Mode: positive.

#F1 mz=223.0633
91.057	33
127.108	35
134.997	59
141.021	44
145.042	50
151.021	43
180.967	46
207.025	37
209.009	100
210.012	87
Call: Best ion formula, uncertain: C8H15O5S+. Possibly formed in the source. Much of the strong signal is not assigned to this ion. Retention time: 202 s.

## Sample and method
Organism or sample type: Homo sapiens
MS platform: maXis
Study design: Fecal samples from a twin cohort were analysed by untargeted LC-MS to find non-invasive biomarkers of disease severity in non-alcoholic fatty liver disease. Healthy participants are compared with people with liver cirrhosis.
Clinical group: healthy
Material: feces
Method: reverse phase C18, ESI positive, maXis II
Extract: methanol-water (1:1)
Data set: twin study
Repository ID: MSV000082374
